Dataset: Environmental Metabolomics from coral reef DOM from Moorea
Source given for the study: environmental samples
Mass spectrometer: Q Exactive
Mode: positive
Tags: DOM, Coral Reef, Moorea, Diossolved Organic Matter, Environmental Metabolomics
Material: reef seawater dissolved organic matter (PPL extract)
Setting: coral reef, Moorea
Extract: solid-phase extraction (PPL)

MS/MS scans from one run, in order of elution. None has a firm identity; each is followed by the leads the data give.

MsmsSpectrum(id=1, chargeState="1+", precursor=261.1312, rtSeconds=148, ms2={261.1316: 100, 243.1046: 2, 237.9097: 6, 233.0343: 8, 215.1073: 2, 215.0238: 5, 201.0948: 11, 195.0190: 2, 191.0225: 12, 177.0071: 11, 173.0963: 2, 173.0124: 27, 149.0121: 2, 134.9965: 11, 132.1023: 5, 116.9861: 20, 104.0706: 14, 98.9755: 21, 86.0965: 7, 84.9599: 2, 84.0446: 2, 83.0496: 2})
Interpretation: Low-mass fragments fit 132.1023 C6H14NO2+, 104.0706 C4H10NO2+, 86.0965 C5H12N+, 84.0446 C4H6NO+, 83.0496 C5H7O+. Possible markers: 86.0965 (leucine or isoleucine immonium).

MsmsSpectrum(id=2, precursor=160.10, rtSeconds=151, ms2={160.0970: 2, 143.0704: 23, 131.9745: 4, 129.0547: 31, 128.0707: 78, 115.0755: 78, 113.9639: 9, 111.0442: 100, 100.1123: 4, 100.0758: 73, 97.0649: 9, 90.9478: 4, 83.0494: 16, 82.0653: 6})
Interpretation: Unknown.

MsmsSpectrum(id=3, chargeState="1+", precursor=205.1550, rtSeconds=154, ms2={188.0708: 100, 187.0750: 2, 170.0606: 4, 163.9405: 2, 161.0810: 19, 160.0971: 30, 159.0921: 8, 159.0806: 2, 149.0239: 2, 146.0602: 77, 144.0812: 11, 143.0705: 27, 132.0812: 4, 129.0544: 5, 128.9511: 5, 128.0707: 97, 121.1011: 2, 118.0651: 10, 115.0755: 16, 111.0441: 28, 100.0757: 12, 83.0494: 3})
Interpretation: Low-mass fragments fit 160.0971 C7H14NO3+, 115.0755 C6H11O2+, 100.0757 C5H10NO+.

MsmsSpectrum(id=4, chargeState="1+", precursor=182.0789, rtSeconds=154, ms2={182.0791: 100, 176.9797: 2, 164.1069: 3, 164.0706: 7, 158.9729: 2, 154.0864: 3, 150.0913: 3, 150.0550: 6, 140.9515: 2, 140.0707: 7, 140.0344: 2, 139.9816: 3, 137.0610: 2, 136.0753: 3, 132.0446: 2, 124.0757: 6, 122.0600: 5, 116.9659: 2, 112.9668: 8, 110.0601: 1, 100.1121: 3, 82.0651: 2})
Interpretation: Low-mass fragments fit 140.0707 C7H10NO2+, 110.0601 C6H8NO+, 82.0651 C5H8N+.

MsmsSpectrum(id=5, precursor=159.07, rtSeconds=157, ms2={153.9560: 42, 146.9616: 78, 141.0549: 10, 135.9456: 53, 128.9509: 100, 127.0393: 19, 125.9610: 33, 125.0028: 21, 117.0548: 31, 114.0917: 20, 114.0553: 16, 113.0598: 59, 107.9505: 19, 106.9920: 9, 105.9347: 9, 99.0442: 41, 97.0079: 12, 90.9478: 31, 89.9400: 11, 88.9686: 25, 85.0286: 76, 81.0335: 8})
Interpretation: Reads as inorganic or metal-containing ion. This scan alone may not settle the call. (p = 0.78)

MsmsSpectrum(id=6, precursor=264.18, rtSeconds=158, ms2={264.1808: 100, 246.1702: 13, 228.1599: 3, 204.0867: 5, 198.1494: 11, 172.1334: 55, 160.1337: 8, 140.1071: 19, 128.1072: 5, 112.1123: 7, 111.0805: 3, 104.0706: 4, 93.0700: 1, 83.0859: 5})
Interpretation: Low-mass fragments fit 172.1334 C9H18NO2+, 160.1337 C8H18NO2+, 128.1072 C7H14NO+, 112.1123 C7H14N+, 104.0706 C4H10NO2+, 83.0859 C6H11+.

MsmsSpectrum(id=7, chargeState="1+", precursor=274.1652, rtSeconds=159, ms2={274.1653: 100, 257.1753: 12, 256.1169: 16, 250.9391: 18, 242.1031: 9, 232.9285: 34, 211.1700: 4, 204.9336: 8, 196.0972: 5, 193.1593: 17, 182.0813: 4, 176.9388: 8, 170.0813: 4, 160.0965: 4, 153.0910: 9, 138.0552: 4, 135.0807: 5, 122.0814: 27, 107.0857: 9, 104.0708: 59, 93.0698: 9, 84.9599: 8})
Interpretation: Low-mass fragments fit 170.0813 C8H12NO3+, 122.0814 C4H12NO3+, 107.0857 C8H11+, 104.0708 C4H10NO2+, 93.0698 C7H9+.

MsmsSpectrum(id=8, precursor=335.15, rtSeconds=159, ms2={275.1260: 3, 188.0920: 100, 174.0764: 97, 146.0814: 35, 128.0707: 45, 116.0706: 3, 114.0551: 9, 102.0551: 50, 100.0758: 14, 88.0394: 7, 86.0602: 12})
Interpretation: Low-mass fragments fit 146.0814 C6H12NO3+, 128.0707 C6H10NO2+, 114.0551 C5H8NO2+, 102.0551 C4H8NO2+, 100.0758 C5H10NO+, 88.0394 C3H6NO2+, 86.0602 C4H8NO+.

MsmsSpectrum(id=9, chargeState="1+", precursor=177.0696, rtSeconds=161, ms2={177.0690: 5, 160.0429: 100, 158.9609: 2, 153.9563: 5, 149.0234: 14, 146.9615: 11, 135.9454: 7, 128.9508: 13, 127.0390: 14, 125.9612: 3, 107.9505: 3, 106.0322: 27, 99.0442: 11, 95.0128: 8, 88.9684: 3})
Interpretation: Low-mass fragments fit 99.0442 C5H7O2+.

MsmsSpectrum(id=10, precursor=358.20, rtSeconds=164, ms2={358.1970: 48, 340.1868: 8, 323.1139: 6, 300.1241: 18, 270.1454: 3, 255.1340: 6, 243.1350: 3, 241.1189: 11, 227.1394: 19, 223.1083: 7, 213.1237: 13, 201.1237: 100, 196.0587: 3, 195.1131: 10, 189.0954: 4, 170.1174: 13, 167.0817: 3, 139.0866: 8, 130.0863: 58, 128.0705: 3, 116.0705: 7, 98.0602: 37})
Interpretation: Low-mass fragments fit 139.0866 C7H11N2O+, 130.0863 C6H12NO2+, 116.0705 C5H10NO2+, 98.0602 C5H8NO+.

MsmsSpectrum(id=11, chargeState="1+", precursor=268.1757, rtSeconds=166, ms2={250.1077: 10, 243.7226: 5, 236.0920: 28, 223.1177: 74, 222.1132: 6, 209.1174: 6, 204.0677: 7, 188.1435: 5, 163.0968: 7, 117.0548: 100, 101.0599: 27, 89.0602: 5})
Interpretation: Low-mass fragments fit 163.0968 C7H15O4+.

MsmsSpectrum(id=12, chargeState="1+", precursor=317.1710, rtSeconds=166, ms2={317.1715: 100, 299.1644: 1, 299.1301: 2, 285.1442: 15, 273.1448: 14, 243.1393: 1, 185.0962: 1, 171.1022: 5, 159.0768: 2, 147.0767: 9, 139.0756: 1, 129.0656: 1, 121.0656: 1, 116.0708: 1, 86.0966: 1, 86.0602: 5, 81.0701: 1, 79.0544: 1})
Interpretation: Low-mass fragments fit 171.1022 C9H15O3+, 159.0768 C6H11N2O3+, 147.0767 C5H11N2O3+, 129.0656 C5H9N2O2+, 121.0656 C8H9O+, 116.0708 C5H10NO2+, 86.0966 C5H12N+, 86.0602 C4H8NO+, 81.0701 C6H9+, 79.0544 C6H7+.

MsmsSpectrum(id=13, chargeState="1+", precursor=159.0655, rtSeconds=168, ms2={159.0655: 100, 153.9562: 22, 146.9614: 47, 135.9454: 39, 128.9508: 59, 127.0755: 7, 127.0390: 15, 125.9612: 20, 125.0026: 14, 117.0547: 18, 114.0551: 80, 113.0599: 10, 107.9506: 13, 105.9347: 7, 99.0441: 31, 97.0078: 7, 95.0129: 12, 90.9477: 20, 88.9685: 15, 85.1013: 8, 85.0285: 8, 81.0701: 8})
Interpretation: Low-mass fragments fit 127.0755 C7H11O2+, 127.0390 C6H7O3+, 117.0547 C5H9O3+, 114.0551 C5H8NO2+, 113.0599 C6H9O2+, 99.0441 C5H7O2+, 85.0285 C4H5O2+, 81.0701 C6H9+.

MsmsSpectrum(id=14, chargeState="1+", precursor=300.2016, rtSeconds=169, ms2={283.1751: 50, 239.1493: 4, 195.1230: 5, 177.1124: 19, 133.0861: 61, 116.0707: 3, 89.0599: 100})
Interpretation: Low-mass fragments fit 89.0599 C4H9O2+. Possible markers: 89.0599 (polyethylene glycol unit). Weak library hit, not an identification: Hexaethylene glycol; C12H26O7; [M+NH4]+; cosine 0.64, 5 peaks.

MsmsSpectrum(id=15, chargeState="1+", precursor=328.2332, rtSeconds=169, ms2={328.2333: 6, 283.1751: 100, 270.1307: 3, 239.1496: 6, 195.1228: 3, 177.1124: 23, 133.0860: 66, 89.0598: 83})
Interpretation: Low-mass fragments fit 89.0598 C4H9O2+. Possible markers: 89.0598 (polyethylene glycol unit).

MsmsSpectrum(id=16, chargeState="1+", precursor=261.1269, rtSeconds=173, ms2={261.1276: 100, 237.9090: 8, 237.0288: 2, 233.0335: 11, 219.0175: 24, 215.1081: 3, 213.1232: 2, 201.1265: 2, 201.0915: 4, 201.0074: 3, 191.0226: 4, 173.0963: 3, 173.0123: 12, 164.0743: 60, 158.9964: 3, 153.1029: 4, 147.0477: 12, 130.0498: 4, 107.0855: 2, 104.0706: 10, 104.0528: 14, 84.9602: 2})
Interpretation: Low-mass fragments fit 153.1029 C8H13N2O+, 130.0498 C5H8NO3+, 104.0706 C4H10NO2+.

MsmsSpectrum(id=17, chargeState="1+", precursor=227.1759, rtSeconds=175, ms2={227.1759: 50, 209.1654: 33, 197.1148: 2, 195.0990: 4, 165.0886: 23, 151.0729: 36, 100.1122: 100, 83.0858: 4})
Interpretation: Low-mass fragments fit 100.1122 C6H14N+.

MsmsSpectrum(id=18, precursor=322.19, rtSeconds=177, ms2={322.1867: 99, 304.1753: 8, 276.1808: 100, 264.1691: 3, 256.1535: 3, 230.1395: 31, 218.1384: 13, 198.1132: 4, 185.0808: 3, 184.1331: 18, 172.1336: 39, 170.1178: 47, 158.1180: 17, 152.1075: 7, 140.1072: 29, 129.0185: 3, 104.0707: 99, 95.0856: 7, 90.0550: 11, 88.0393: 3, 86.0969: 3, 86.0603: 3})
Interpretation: Low-mass fragments fit 172.1336 C9H18NO2+, 170.1178 C9H16NO2+, 158.1180 C8H16NO2+, 152.1075 C9H14NO+, 140.1072 C8H14NO+, 104.0707 C4H10NO2+, 95.0856 C7H11+, 90.0550 C3H8NO2+.

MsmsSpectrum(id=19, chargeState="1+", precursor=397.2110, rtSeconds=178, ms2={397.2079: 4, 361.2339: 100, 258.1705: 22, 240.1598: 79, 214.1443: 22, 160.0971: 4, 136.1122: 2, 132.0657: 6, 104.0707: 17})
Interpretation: Low-mass fragments fit 132.0657 C5H10NO3+, 104.0707 C4H10NO2+.

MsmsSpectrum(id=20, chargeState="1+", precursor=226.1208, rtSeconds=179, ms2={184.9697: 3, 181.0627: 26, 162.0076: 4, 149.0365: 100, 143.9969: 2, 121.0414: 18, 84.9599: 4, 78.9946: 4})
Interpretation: No annotation.

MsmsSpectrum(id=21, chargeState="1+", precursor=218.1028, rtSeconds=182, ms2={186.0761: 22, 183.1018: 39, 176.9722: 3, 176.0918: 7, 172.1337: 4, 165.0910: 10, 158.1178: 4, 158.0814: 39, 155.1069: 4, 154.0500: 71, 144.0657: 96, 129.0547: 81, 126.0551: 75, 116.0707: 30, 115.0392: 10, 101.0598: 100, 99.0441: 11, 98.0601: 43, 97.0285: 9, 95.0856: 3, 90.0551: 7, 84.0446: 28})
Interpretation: Low-mass fragments fit 158.0814 C7H12NO3+, 144.0657 C6H10NO3+, 129.0547 C6H9O3+, 126.0551 C6H8NO2+, 116.0707 C5H10NO2+, 115.0392 C5H7O3+, 101.0598 C5H9O2+, 99.0441 C5H7O2+, 98.0601 C5H8NO+, 97.0285 C5H5O2+, 90.0551 C3H8NO2+, 84.0446 C4H6NO+. Possible markers: 84.0446 (glutamate or glutamine fragment). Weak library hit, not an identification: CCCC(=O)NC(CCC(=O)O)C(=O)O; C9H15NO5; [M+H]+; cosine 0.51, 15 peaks.

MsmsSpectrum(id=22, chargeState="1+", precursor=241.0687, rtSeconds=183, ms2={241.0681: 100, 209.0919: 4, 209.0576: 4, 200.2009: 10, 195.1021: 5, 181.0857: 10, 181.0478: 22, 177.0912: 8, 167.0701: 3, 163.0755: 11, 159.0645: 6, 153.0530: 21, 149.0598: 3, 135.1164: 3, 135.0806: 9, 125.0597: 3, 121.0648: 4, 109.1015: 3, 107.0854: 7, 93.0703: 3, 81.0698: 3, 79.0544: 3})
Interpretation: Low-mass fragments fit 125.0597 C7H9O2+, 107.0854 C8H11+, 81.0698 C6H9+, 79.0544 C6H7+.
